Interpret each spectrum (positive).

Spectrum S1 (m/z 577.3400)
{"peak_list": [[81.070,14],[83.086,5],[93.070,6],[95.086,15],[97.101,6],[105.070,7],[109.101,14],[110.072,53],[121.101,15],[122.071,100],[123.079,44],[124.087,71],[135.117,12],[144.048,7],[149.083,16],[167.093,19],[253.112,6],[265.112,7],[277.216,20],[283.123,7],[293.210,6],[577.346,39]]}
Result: Small ions: 135.117 C10H15+, 109.101 C8H13+, 105.070 C8H9+, 97.101 C7H13+, 95.086 C7H11+, 93.070 C7H9+, 83.086 C6H11+, 81.070 C6H9+. No formula scored well. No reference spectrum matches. Elutes at 4.2 min.

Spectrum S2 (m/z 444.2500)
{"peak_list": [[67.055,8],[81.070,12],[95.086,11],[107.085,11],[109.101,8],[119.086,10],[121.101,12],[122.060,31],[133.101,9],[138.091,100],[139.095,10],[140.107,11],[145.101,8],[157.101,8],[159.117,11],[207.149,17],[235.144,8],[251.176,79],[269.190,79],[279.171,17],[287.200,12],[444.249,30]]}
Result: Small ions: 159.117 C12H15+, 157.101 C12H13+, 145.101 C11H13+, 133.101 C10H13+, 119.086 C9H11+, 109.101 C8H13+, 107.085 C8H11+, 95.086 C7H11+, 81.070 C6H9+, 67.055 C5H7+. Candidate ion formulas, none certain: C22H39NO6P+ 0.35; C24H34N3O5+ 0.18. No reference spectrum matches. Elutes at 4.1 min.

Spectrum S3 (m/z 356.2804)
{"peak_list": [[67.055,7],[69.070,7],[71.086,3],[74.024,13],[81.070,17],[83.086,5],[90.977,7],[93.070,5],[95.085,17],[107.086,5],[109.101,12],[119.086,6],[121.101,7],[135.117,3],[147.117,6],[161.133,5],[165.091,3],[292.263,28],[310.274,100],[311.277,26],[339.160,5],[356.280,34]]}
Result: Likely formula C20H37NO4 ([M+H]+, ion C20H38NO4+). A better scan would help confirm this. Confidence 0.81. Elutes at 4.2 min.
Annotated peaks: m/z 67.055 C5H7+; m/z 69.070 C5H9+; m/z 74.024 C2H4NO2+; m/z 81.070 C6H9+; m/z 83.086 C6H11+; m/z 93.070 C7H9+; m/z 95.085 C7H11+; m/z 107.086 C8H11+; m/z 109.101 C8H13+; m/z 119.086 C9H11+; m/z 147.117 C11H15+; m/z 161.133 C12H17+; m/z 292.263 C19H34NO+ (loss of CH2O2 + H2O); m/z 310.274 C19H36NO2+ (loss of CH2O2); m/z 356.280 precursor
Ranked candidates for C20H37NO4 [M+H]+: 18-(carboxymethylamino)octadec-9-enoic acid, O=C(O)CCCCCCCC=CCCCCCCCCNCC(=O)O (5%); NC(CCCCCCCCC=CCCCCCCCC(=O)O)C(=O)O (in silico) (5%); not listed (90%)

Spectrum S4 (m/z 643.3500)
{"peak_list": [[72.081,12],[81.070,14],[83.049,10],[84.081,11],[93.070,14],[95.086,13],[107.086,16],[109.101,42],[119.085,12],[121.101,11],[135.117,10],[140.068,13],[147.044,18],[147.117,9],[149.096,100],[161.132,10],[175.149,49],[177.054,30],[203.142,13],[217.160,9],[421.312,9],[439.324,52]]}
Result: Small ions: 161.132 C12H17+, 147.117 C11H15+, 135.117 C10H15+, 119.085 C9H11+, 109.101 C8H13+, 107.086 C8H11+, 95.086 C7H11+, 93.070 C7H9+, 84.081 C5H10N+, 81.070 C6H9+, 72.081 C4H10N+. No formula scored well. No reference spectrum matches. Elutes at 4.3 min.

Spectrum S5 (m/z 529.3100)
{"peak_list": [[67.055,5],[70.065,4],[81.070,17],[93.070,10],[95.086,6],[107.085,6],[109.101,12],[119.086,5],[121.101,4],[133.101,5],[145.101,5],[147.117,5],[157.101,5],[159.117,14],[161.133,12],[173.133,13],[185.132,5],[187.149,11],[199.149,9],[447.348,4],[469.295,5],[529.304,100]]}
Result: Small ions: 173.133 C13H17+, 161.133 C12H17+, 159.117 C12H15+, 157.101 C12H13+, 147.117 C11H15+, 145.101 C11H13+, 133.101 C10H13+, 119.086 C9H11+, 109.101 C8H13+, 107.085 C8H11+, 95.086 C7H11+, 93.070 C7H9+, 81.070 C6H9+, 70.065 C4H8N+, 67.055 C5H7+. Candidate ion formulas, none certain: C30H45N2O4S+ 0.15. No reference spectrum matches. Elutes at 4.1 min.

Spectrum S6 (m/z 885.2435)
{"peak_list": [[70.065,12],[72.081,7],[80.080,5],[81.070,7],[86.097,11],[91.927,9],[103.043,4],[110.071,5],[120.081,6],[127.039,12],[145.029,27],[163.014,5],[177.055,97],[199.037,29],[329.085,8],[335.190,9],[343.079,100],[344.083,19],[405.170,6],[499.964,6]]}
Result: Small ions: 120.081 C8H10N+, 86.097 C5H12N+, 81.070 C6H9+, 72.081 C4H10N+, 70.065 C4H8N+. No formula scored well. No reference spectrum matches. Elutes at 4.2 min.

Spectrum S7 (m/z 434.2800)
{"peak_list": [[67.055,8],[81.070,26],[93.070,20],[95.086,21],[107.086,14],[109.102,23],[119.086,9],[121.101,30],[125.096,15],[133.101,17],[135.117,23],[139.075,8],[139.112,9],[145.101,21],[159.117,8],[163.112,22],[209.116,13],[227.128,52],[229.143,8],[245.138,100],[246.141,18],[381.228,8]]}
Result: Small ions: 159.117 C12H15+, 145.101 C11H13+, 135.117 C10H15+, 133.101 C10H13+, 119.086 C9H11+, 109.102 C8H13+, 107.086 C8H11+, 95.086 C7H11+, 93.070 C7H9+, 81.070 C6H9+, 67.055 C5H7+. No formula scored well. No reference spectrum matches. Elutes at 4.3 min.

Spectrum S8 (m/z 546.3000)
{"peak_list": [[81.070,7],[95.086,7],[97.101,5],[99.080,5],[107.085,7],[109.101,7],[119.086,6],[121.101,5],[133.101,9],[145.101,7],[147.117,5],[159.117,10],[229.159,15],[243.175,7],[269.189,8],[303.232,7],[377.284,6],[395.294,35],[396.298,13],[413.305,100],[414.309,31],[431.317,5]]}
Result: Small ions: 159.117 C12H15+, 145.101 C11H13+, 133.101 C10H13+, 119.086 C9H11+, 109.101 C8H13+, 107.085 C8H11+, 97.101 C7H13+, 95.086 C7H11+, 81.070 C6H9+. No formula scored well. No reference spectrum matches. Elutes at 4.2 min.

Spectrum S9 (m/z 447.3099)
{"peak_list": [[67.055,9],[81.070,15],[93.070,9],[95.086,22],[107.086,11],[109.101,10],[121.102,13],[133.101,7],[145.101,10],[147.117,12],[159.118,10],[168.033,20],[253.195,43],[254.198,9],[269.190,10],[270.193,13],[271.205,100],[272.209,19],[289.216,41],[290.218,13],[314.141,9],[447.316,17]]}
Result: Likely formula C27H42O5 ([M+H]+, ion C27H43O5+). Likely class: Steroids and steroid derivatives. Confidence 0.85. Elutes at 4.1 min.
Annotated peaks: m/z 67.055 C5H7+; m/z 81.070 C6H9+; m/z 93.070 C7H9+; m/z 95.086 C7H11+; m/z 107.086 C8H11+; m/z 109.101 C8H13+; m/z 133.101 C10H13+; m/z 145.101 C11H13+; m/z 147.117 C11H15+; m/z 159.118 C12H15+; m/z 253.195 C19H25+; m/z 269.190 C19H25O+; m/z 271.205 C19H27O+; m/z 289.216 C19H29O2+

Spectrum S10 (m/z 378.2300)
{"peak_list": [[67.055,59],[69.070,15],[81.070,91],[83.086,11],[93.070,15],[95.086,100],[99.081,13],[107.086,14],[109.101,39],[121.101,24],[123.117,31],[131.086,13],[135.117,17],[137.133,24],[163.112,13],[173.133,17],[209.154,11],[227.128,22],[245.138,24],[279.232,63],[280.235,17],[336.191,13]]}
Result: Likely formula C18H32O5S ([M+NH4]+, ion C18H36NO5S+). Confidence 0.79. Elutes at 4.2 min.
Annotated peaks: m/z 67.055 C5H7+; m/z 69.070 C5H9+; m/z 81.070 C6H9+; m/z 83.086 C6H11+; m/z 93.070 C7H9+; m/z 95.086 C7H11+; m/z 99.081 C6H11O+; m/z 107.086 C8H11+; m/z 109.101 C8H13+; m/z 123.117 C9H15+; m/z 131.086 C10H11+; m/z 135.117 C10H15+; m/z 137.133 C10H17+; m/z 163.112 C11H15O+; m/z 173.133 C13H17+; m/z 209.154 C13H21O2+; m/z 227.128 C12H19O4+; m/z 279.232 C18H31O2+ (loss of H5NO3S)

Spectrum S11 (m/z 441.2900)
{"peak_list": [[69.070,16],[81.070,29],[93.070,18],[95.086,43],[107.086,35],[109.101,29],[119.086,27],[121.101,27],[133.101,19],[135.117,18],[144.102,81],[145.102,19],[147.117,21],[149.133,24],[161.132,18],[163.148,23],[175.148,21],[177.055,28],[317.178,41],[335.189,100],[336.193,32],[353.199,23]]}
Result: Small ions: 163.148 C12H19+, 161.132 C12H17+, 149.133 C11H17+, 147.117 C11H15+, 145.102 C11H13+, 135.117 C10H15+, 133.101 C10H13+, 119.086 C9H11+, 109.101 C8H13+, 107.086 C8H11+, 95.086 C7H11+, 93.070 C7H9+, 81.070 C6H9+, 69.070 C5H9+. No formula scored well. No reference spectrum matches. Elutes at 4.3 min.

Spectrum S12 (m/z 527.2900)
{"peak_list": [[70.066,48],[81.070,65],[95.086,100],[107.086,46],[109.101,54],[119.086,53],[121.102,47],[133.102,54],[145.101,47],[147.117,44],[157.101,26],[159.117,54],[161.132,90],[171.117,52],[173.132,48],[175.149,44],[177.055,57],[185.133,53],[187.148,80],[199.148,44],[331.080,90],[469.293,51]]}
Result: Small ions: 173.132 C13H17+, 171.117 C13H15+, 161.132 C12H17+, 159.117 C12H15+, 157.101 C12H13+, 147.117 C11H15+, 145.101 C11H13+, 133.102 C10H13+, 119.086 C9H11+, 109.101 C8H13+, 107.086 C8H11+, 95.086 C7H11+, 81.070 C6H9+, 70.066 C4H8N+. No formula scored well. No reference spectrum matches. Elutes at 4.1 min.

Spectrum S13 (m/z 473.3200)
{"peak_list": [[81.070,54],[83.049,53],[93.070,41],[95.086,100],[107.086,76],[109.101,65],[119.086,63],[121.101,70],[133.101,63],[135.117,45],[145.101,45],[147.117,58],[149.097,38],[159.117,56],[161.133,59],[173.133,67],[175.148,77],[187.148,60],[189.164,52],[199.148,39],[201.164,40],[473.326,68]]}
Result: Small ions: 173.133 C13H17+, 161.133 C12H17+, 159.117 C12H15+, 147.117 C11H15+, 145.101 C11H13+, 135.117 C10H15+, 133.101 C10H13+, 119.086 C9H11+, 109.101 C8H13+, 107.086 C8H11+, 95.086 C7H11+, 93.070 C7H9+, 81.070 C6H9+. Candidate ion formulas, none certain: C24H45N2O7+ 0.36. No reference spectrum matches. Elutes at 4.1 min.

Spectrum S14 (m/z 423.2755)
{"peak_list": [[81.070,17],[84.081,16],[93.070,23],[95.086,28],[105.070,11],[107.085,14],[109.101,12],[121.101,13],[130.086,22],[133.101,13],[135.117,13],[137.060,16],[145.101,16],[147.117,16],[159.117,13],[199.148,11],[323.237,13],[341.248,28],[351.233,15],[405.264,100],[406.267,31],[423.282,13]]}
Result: Precursor loses H2O to 405.264. Small ions: 159.117 C12H15+, 147.117 C11H15+, 145.101 C11H13+, 135.117 C10H15+, 133.101 C10H13+, 109.101 C8H13+, 107.085 C8H11+, 105.070 C8H9+, 95.086 C7H11+, 93.070 C7H9+, 84.081 C5H10N+, 81.070 C6H9+. No formula scored well. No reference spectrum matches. Elutes at 4.2 min.

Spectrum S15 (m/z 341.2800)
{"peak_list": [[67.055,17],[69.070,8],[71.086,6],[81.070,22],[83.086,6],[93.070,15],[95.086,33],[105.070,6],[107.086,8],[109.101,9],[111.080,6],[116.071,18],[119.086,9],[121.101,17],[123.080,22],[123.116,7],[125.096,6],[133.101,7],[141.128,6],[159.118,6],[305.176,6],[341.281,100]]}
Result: Candidate ion formulas, none certain: C19H37N2O3+ 0.62. If right, neutral C19H36N2O3, [M+H]+. If C19H37N2O3+: fragment formulas: 159.118 C12H15+, 141.128 C9H17O+, 133.101 C10H13+, 125.096 C8H13O+, 123.116 C9H15+, 123.080 C8H11O+, 119.086 C9H11+, 116.071 C5H10NO2+, 111.080 C7H11O+, 109.101 C8H13+, 107.086 C8H11+, 105.070 C8H9+, 95.086 C7H11+, 93.070 C7H9+, 83.086 C6H11+, 81.070 C6H9+, 71.086 C5H11+, 69.070 C5H9+, 67.055 C5H7+. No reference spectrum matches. Elutes at 4.1 min.

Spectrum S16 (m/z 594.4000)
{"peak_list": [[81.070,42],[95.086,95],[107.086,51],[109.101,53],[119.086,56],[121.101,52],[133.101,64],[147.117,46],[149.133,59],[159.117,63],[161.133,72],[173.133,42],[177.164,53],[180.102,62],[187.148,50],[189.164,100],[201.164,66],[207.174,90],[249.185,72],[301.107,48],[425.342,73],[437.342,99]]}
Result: The ion is C33H56NO8+. A better scan would help confirm this. Confidence 0.93. Elutes at 4.2 min.
Annotated peaks: m/z 81.070 C6H9+; m/z 95.086 C7H11+; m/z 107.086 C8H11+; m/z 109.101 C8H13+; m/z 119.086 C9H11+; m/z 133.101 C10H13+; m/z 147.117 C11H15+; m/z 149.133 C11H17+; m/z 159.117 C12H15+; m/z 161.133 C12H17+; m/z 173.133 C13H17+; m/z 177.164 C13H21+; m/z 180.102 C10H14NO2+; m/z 187.148 C14H19+; m/z 189.164 C14H21+; m/z 201.164 C15H21+; m/z 207.174 C14H23O+; m/z 249.185 C16H25O2+; m/z 301.107 C17H17O5+; m/z 425.342 C29H45O2+; m/z 437.342 C30H45O2+

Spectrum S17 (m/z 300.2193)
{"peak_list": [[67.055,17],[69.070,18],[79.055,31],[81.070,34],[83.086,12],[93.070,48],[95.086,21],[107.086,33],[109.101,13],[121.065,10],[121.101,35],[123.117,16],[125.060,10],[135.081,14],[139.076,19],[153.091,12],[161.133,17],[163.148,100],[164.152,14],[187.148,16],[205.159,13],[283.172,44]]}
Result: Likely formula C16H26O4 ([M+NH4]+, ion C16H30NO4+). A better scan would help confirm this. Confidence 0.73. Elutes at 4.2 min.
Annotated peaks: m/z 67.055 C5H7+; m/z 69.070 C5H9+; m/z 79.055 C6H7+; m/z 81.070 C6H9+; m/z 83.086 C6H11+; m/z 93.070 C7H9+; m/z 95.086 C7H11+; m/z 107.086 C8H11+; m/z 109.101 C8H13+; m/z 121.065 C8H9O+; m/z 123.117 C9H15+; m/z 125.060 C7H9O2+; m/z 135.081 C9H11O+; m/z 139.076 C8H11O2+; m/z 153.091 C9H13O2+; m/z 161.133 C12H17+; m/z 163.148 C12H19+; m/z 187.148 C14H19+; m/z 205.159 C14H21O+ (loss of C2H9NO3)

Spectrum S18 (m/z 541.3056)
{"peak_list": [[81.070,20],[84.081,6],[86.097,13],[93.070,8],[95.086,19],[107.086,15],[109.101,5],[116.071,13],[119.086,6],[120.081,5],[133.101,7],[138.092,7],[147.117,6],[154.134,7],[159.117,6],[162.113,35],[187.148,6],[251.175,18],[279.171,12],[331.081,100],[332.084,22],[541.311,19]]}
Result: Tentative composition C29H41N4O6+. A better scan would help confirm this. Confidence 0.66. Elutes at 4.1 min.
Annotated peaks: m/z 81.070 C6H9+; m/z 84.081 C5H10N+; m/z 86.097 C5H12N+; m/z 93.070 C7H9+; m/z 95.086 C7H11+; m/z 107.086 C8H11+; m/z 109.101 C8H13+; m/z 116.071 C5H10NO2+; m/z 119.086 C9H11+; m/z 120.081 C8H10N+; m/z 133.101 C10H13+; m/z 138.092 C8H12NO+; m/z 147.117 C11H15+; m/z 154.134 C8H16N3+; m/z 159.117 C12H15+; m/z 162.113 C7H16NO3+; m/z 187.148 C14H19+; m/z 251.175 C14H23N2O2+; m/z 279.171 C15H23N2O3+

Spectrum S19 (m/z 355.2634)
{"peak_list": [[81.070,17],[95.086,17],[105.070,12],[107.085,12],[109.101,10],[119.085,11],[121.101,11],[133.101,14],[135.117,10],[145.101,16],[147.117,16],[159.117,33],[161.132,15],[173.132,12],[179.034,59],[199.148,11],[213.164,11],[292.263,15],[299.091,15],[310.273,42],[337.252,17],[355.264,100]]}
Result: The ion is C24H35O2+. Likely class: Steroids and steroid derivatives. Confidence 0.94. Elutes at 4.1 min.
Annotated peaks: m/z 81.070 C6H9+; m/z 95.086 C7H11+; m/z 105.070 C8H9+; m/z 107.085 C8H11+; m/z 109.101 C8H13+; m/z 119.085 C9H11+; m/z 133.101 C10H13+; m/z 135.117 C10H15+; m/z 145.101 C11H13+; m/z 147.117 C11H15+; m/z 159.117 C12H15+; m/z 161.132 C12H17+; m/z 173.132 C13H17+; m/z 199.148 C15H19+; m/z 213.164 C16H21+; m/z 337.252 C24H33O+ (loss of H2O); m/z 355.264 precursor

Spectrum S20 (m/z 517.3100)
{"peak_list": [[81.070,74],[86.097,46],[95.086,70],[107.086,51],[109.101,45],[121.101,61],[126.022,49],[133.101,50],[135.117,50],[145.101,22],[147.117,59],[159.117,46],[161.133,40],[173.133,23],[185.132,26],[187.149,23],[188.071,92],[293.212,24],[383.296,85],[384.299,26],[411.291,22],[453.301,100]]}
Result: Small ions: 173.133 C13H17+, 161.133 C12H17+, 159.117 C12H15+, 147.117 C11H15+, 145.101 C11H13+, 135.117 C10H15+, 133.101 C10H13+, 109.101 C8H13+, 107.086 C8H11+, 95.086 C7H11+, 86.097 C5H12N+, 81.070 C6H9+. Candidate ion formulas, none certain: C29H45N2O4S+ 0.13. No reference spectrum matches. Elutes at 4.2 min.

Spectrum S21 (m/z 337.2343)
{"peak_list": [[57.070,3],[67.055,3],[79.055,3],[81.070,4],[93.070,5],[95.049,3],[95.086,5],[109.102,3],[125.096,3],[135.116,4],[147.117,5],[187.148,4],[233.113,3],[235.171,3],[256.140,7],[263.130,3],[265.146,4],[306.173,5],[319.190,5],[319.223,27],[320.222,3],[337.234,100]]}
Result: Likely formula C18H34O4 ([M+Na]+, ion C18H34NaO4+). A better scan would help confirm this. Confidence 0.89. Elutes at 4.2 min.
Annotated peaks: m/z 57.070 C4H9+; m/z 67.055 C5H7+; m/z 79.055 C6H7+; m/z 81.070 C6H9+; m/z 93.070 C7H9+; m/z 95.049 C6H7O+; m/z 95.086 C7H11+; m/z 109.102 C8H13+; m/z 125.096 C8H13O+; m/z 135.116 C10H15+; m/z 147.117 C11H15+; m/z 319.223 C18H32NaO3+ (loss of H2O); m/z 337.234 precursor

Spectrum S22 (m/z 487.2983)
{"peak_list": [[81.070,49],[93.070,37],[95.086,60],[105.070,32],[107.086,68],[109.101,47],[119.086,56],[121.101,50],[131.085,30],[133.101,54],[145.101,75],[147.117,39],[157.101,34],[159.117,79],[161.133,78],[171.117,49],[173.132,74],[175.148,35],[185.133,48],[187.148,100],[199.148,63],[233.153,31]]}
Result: Small ions: 173.132 C13H17+, 171.117 C13H15+, 161.133 C12H17+, 159.117 C12H15+, 157.101 C12H13+, 147.117 C11H15+, 145.101 C11H13+, 133.101 C10H13+, 131.085 C10H11+, 119.086 C9H11+, 109.101 C8H13+, 107.086 C8H11+, 105.070 C8H9+, 95.086 C7H11+, 93.070 C7H9+, 81.070 C6H9+. Candidate ion formulas, none certain: C28H43N2O3S+ 0.15; C36H39O+ 0.11. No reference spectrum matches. Elutes at 4.1 min.

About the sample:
Organism or sample type: Mus musculus
Acquired on: Q Exactive
Preparation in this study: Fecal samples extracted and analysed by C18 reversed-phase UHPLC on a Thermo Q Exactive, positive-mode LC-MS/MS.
Strain: C57BL/6N
Time: day 4 of sleep disruption
Material: feces
Method: C18 RP UHPLC, Q Exactive, positive mode
Medium: regular chow diet
Treatment: control (no sleep disruption)
Latitude and longitude as deposited: 42.06 N, 87.67 W
Dataset: ONR MouseStudy
Keywords: Sleep Disruption
MassIVE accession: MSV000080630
